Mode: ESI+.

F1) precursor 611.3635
443.177 ... 12 "C28H28O3P+"; 499.240 ... 100 "C32H36O3P+"; 555.302 ... 23 "C36H44O3P+"
Interpretation: Ion formula probably C40H52O3P+. Likely class: Benzene and substituted derivatives. RT 998 s.
Candidates for C40H51O3P [M+H]+, with the chance of each: CC(C)(C)c1ccc(OP(Oc2ccc(-c3ccccc3)cc2)Oc2ccc(C(C)(C)C)cc2C(C)(C)C)c(C(C)(C)C)c1 (in silico), p=0.10 | something else, p=0.90

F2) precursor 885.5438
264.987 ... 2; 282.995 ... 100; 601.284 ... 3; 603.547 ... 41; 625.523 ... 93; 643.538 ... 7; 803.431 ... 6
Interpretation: Ion formula probably C45H83NaO13P+. A better scan would help confirm this. RT 1045 s.

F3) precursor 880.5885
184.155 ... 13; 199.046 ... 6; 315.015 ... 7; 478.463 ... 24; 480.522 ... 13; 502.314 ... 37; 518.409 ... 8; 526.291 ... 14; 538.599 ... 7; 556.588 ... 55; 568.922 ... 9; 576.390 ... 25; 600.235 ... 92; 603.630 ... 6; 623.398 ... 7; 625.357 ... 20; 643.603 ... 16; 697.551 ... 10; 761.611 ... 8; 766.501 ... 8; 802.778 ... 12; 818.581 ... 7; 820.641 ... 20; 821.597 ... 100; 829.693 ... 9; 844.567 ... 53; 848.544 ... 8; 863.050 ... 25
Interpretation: Ion formula probably C45H87NO13P+. RT 1044 s.

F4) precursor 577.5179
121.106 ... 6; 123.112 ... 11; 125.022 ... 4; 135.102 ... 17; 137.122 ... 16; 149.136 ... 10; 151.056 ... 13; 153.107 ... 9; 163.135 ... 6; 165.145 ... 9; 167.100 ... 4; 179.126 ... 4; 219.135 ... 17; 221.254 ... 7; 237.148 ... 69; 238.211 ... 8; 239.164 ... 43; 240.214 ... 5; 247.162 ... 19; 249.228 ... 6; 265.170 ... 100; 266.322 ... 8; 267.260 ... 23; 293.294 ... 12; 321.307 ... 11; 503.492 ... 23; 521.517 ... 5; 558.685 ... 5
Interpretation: Composition C37H69O4+; not identified further. A better scan would help confirm this. RT 1017 s.

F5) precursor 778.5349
146.982 ... 55 "C2H5NaO4P+"; 184.073 ... 3; 573.488 ... 31 "C37H65O4+"; 595.470 ... 100; 719.463 ... 46 "C39H69NaO8P+"; 778.535 ... 24 "precursor"
Interpretation: Ion formula probably C42H78NNaO8P+. Likely class: Glycerophospholipids. RT 1059 s.

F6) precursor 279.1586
149.023 ... 100 "C8H5O3+"; 150.014 ... 2; 273.013 ... 2
Interpretation: C16H23O4+; most likely C16H22O4 as [M+H]+. No structure assigned. Likely class: Benzene and substituted derivatives. RT 1023 s.
Candidates for C16H22O4 [M+H]+, with the chance of each: Dibutyl phthalate, CCCCOC(=O)c1ccccc1C(=O)OCCCC, p=0.29 | Diisobutyl phthalate, CC(C)COC(=O)c1ccccc1C(=O)OCC(C)C, p=0.09 | Octyl hydrogen phthalate, CCCCCCCCOC(=O)c1ccccc1C(=O)O, p=0.06 | something else, p=0.56

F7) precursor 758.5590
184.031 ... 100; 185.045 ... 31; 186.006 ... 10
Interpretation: Formula candidates: C44H77N3O5P+, score 0.33; C42H80NO8S+, score 0.10. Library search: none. RT 1071 s.

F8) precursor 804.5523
184.060 ... 100 "C8H10NO4+"; 620.555 ... 4; 621.583 ... 2; 744.511 ... 20 "C44H73O7P+•"; 745.501 ... 13 "C43H72NO7P+•"
Interpretation: Likely the lipid PC 38:7 (C46H78NO8P, [M+H]+). A better scan would help confirm this. RT 994 s.

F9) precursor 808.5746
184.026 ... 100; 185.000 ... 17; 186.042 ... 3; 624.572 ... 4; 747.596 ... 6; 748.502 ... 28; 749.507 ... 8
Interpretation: Ion formula probably C46H81NO8P+. The selected precursor is its M+2 isotope peak. RT 1069 s.

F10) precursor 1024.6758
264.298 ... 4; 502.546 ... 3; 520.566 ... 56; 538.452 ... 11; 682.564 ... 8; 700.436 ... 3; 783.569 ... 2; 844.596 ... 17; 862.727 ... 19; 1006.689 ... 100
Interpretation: Ion formula probably C52H98NO18+. A better scan would help confirm this. Much of the strong signal is not assigned to this ion. RT 1068 s.

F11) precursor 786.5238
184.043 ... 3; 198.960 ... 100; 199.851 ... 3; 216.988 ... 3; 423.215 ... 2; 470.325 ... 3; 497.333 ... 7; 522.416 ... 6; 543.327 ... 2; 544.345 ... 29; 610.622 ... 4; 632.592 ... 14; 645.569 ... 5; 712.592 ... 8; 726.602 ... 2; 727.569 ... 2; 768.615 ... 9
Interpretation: Ion formula probably C40H78NNaO10P+. RT 975 s.

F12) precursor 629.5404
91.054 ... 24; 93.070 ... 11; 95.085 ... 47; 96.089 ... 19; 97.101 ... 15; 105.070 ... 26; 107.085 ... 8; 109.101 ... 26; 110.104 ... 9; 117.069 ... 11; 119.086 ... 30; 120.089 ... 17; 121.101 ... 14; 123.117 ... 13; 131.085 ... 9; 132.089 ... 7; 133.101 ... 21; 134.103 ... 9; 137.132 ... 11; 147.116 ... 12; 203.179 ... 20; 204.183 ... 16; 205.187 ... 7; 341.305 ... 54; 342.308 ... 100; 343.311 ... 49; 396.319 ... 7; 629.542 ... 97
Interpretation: Ion formula probably C41H71O4+. The selected precursor is its M+2 isotope peak. RT 1033 s.

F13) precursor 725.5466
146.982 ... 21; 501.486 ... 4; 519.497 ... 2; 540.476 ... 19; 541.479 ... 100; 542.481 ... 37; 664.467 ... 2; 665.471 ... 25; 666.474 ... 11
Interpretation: Likely the lipid SM 34:2;O2 (C39H77N2O6P, [M+Na]+). The selected precursor is its M+2 isotope peak. RT 990 s.

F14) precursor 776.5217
184.034 ... 11; 185.033 ... 2; 593.458 ... 19 "C39H61O4+"; 717.446 ... 100 "C39H67NaO8P+"
Interpretation: C42H76NNaO8P+; most likely C42H76NO8P as [M+Na]+. No structure assigned. Likely class: Glycerophospholipids. A better scan would help confirm this. RT 1002 s.

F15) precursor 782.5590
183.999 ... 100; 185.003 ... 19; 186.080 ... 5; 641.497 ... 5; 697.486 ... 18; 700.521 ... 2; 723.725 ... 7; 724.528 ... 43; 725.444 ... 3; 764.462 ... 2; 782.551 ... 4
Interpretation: Ion formula probably C44H79NO8P+. The selected precursor is its M+2 isotope peak. RT 980 s.

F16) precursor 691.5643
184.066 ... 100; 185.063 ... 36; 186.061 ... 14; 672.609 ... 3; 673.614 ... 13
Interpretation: Likely inorganic or metal-containing ion. A better scan would help confirm this. RT 1035 s.

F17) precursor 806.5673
184.065 ... 57; 621.624 ... 3; 622.547 ... 17; 623.538 ... 7; 745.617 ... 11; 746.564 ... 100; 747.533 ... 38 "C44H76O7P+"
Interpretation: Ion formula probably C46H81NO8P+. RT 1073 s.

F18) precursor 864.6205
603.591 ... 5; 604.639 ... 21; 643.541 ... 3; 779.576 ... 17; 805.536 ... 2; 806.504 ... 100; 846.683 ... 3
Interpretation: Ion formula probably C46H90NO11S+. A better scan would help confirm this. Much of the strong signal is not assigned to this ion. RT 1042 s.

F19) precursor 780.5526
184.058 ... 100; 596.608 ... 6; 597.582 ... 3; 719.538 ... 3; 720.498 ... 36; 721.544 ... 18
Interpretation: Ion formula probably C44H79NO8P+. RT 1066 s.

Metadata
Mass spectrometer: LTQ Velos ETD
Method: LC-MS/MS lipidomics positive mode
Run type: pooled QC
Study: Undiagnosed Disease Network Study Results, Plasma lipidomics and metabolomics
